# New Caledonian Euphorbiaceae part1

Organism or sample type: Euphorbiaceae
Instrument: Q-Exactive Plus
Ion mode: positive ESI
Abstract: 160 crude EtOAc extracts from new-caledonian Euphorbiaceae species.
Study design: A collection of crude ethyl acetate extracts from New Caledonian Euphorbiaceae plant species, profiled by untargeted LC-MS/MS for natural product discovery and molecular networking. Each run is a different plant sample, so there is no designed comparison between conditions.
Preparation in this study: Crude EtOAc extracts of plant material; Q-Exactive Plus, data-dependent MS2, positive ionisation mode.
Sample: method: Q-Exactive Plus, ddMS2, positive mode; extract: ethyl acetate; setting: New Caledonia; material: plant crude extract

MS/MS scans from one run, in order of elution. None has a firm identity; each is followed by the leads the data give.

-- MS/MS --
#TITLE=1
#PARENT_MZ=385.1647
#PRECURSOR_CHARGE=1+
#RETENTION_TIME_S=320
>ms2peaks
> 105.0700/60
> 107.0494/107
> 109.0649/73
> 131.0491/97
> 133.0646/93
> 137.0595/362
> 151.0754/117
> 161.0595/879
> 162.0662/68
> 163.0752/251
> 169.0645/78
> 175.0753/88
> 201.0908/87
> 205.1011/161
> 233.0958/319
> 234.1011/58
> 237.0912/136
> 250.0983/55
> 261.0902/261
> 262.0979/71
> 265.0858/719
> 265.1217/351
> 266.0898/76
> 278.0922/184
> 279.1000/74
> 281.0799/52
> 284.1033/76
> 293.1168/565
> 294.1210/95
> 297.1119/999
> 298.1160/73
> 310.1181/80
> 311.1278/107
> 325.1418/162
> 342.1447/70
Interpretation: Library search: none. No confident formula. By mass alone: 109.0649 C7H9O+, 107.0494 C7H7O+, 105.0700 C8H9+.

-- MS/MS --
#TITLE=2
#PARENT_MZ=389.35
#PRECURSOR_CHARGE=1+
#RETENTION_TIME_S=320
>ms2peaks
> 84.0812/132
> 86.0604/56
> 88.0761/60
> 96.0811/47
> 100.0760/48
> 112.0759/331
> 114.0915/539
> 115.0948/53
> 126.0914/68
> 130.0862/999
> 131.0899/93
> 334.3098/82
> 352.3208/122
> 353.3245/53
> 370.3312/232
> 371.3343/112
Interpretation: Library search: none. No confident formula. By mass alone: 130.0862 C6H12NO2+, 126.0914 C7H12NO+, 114.0915 C6H12NO+, 112.0759 C6H10NO+, 88.0761 C4H10NO+, 86.0604 C4H8NO+, 84.0812 C5H10N+.

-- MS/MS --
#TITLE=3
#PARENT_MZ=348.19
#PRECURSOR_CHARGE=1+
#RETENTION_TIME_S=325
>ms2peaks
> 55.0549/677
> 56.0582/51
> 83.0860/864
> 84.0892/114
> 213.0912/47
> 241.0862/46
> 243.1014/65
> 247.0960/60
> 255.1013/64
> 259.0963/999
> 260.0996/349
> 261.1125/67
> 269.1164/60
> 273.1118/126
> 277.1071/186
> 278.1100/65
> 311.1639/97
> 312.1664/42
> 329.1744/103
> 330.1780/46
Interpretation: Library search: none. No confident formula. By mass alone: 83.0860 C6H11+, 55.0549 C4H7+.

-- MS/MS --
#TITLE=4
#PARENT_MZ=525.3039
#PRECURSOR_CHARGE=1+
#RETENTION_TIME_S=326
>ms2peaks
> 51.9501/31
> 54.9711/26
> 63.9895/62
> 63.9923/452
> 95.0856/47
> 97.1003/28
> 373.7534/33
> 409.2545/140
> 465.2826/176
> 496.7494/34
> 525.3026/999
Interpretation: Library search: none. No confident formula. By mass alone: 95.0856 C7H11+.

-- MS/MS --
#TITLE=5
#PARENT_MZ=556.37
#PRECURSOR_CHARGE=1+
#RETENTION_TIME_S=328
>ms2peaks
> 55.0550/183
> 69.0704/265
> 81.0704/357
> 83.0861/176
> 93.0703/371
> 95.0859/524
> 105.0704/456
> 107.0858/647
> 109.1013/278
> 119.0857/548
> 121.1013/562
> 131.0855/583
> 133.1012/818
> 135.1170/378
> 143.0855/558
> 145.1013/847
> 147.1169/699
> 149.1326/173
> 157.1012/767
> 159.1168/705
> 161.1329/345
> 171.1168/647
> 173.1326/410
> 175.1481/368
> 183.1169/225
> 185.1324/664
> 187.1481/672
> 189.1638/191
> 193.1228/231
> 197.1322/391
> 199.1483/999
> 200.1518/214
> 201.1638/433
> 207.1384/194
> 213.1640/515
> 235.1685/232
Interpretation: Best ion formula, uncertain: C34H51O6+. What was isolated is the M+1 isotope of that ion.

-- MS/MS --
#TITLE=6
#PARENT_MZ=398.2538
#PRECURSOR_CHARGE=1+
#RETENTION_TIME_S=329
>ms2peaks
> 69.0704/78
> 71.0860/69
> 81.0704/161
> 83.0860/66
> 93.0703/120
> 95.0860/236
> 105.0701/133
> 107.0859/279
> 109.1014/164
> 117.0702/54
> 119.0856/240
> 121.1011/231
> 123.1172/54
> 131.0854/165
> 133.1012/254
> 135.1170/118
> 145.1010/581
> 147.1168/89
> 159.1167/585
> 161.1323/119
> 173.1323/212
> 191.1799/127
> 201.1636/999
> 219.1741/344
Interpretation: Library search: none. No confident formula. By mass alone: 173.1323 C13H17+, 161.1323 C12H17+, 159.1167 C12H15+, 147.1168 C11H15+, 145.1010 C11H13+, 133.1012 C10H13+, 131.0854 C10H11+, 123.1172 C9H15+, 119.0856 C9H11+, 117.0702 C9H9+, 109.1014 C8H13+, 107.0859 C8H11+, 105.0701 C8H9+, 95.0860 C7H11+, 93.0703 C7H9+, 83.0860 C6H11+, 81.0704 C6H9+, 71.0860 C5H11+, 69.0704 C5H9+.

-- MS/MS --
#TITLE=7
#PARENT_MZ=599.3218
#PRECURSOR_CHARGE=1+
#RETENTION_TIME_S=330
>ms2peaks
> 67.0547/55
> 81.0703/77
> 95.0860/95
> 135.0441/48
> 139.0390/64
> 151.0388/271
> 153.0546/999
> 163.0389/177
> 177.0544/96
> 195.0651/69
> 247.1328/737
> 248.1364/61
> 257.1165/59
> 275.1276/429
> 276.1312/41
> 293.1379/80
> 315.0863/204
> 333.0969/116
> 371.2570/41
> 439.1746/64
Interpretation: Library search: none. No confident formula. By mass alone: 153.0546 C8H9O3+, 139.0390 C7H7O3+, 95.0860 C7H11+, 81.0703 C6H9+, 67.0547 C5H7+.

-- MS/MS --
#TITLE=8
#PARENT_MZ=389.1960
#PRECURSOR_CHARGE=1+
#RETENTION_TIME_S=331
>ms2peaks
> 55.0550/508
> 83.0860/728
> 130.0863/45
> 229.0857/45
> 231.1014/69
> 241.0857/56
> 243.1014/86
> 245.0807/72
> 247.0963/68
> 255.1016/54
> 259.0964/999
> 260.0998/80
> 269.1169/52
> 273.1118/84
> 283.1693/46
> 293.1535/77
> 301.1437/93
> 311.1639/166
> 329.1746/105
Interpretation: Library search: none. No confident formula. By mass alone: 83.0860 C6H11+, 55.0550 C4H7+.

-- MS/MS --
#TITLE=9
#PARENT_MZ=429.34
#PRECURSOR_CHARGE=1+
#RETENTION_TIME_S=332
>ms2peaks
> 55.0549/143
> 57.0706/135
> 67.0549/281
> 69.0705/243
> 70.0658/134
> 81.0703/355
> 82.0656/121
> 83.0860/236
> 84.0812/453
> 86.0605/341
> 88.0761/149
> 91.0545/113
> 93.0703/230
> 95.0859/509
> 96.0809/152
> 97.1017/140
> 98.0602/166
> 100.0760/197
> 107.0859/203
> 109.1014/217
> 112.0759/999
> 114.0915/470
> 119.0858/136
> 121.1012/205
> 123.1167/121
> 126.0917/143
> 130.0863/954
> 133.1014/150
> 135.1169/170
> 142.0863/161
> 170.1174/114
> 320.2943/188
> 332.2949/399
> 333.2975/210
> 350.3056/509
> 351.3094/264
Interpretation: Best ion formula, uncertain: C24H46NO5+. What was isolated is the M+1 isotope of that ion.

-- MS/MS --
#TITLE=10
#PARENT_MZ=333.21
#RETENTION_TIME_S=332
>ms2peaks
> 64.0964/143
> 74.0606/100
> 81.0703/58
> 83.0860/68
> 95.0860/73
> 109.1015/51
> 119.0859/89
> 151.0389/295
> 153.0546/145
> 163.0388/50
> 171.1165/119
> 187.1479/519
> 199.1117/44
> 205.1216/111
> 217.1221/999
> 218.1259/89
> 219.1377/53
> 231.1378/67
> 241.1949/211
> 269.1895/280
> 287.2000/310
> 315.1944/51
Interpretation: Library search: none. No confident formula. By mass alone: 171.1165 C13H15+, 119.0859 C9H11+, 109.1015 C8H13+, 95.0860 C7H11+, 83.0860 C6H11+, 81.0703 C6H9+, 74.0606 C3H8NO+.

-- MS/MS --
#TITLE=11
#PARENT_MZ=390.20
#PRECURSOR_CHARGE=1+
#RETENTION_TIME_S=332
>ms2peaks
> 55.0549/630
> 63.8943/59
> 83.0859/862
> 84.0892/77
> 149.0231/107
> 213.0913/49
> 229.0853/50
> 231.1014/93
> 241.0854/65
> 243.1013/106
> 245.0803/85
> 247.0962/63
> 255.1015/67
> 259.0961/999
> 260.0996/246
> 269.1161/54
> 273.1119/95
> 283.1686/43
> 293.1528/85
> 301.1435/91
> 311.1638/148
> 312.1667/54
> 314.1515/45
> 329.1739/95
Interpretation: C22H29O6+; most likely C22H28O6 as [M+H]+. No structure assigned. What was isolated is the M+1 isotope of that ion.

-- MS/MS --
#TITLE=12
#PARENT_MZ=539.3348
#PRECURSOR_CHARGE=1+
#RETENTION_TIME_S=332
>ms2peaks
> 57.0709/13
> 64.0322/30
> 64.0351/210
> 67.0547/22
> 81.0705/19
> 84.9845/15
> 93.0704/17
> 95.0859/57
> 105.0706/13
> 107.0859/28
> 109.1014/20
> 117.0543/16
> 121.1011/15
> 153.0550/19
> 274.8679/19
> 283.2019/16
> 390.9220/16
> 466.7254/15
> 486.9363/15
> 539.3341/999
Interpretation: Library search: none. No confident formula. By mass alone: 153.0550 C8H9O3+, 117.0543 C5H9O3+, 109.1014 C8H13+, 107.0859 C8H11+, 105.0706 C8H9+, 95.0859 C7H11+, 93.0704 C7H9+, 81.0705 C6H9+, 67.0547 C5H7+.

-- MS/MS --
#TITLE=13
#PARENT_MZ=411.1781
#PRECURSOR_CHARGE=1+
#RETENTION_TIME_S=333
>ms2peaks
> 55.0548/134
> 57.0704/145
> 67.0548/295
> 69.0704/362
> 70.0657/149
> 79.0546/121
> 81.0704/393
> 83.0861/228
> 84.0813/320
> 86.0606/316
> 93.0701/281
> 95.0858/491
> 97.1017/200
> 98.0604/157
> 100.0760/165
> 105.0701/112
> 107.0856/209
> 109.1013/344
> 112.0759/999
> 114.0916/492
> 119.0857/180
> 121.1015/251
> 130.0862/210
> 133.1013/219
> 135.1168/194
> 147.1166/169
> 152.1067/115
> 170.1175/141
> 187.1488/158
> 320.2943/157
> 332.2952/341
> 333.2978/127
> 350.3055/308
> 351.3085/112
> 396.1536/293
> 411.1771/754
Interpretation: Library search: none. No confident formula. By mass alone: 147.1166 C11H15+, 133.1013 C10H13+, 130.0862 C6H12NO2+, 119.0857 C9H11+, 114.0916 C6H12NO+, 112.0759 C6H10NO+, 109.1013 C8H13+, 107.0856 C8H11+, 105.0701 C8H9+, 100.0760 C5H10NO+, 98.0604 C5H8NO+, 97.1017 C7H13+, 95.0858 C7H11+, 93.0701 C7H9+, 86.0606 C4H8NO+, 84.0813 C5H10N+, 83.0861 C6H11+, 81.0704 C6H9+, 79.0546 C6H7+, 70.0657 C4H8N+, 69.0704 C5H9+, 67.0548 C5H7+, 57.0704 C4H9+, 55.0548 C4H7+.

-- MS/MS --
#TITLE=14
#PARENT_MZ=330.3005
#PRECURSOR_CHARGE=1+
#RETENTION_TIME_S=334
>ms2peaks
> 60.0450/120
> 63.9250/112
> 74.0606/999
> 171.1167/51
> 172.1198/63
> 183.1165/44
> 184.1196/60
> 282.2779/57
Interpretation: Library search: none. No confident formula. By mass alone: 74.0606 C3H8NO+, 60.0450 C2H6NO+.

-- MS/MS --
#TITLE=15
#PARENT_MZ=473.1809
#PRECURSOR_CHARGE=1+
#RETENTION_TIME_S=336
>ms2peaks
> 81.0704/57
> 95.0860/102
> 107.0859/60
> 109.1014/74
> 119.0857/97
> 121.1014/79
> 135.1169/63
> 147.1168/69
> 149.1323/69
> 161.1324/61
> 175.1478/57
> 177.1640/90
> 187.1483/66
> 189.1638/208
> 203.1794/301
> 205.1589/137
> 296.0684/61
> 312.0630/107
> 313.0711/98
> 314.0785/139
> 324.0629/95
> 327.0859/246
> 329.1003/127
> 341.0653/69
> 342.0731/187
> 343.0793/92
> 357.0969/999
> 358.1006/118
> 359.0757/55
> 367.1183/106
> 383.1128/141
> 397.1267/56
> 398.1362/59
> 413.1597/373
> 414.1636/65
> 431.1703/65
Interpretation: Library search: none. No confident formula. By mass alone: 161.1324 C12H17+, 149.1323 C11H17+, 147.1168 C11H15+, 119.0857 C9H11+, 109.1014 C8H13+, 107.0859 C8H11+, 95.0860 C7H11+, 81.0704 C6H9+.
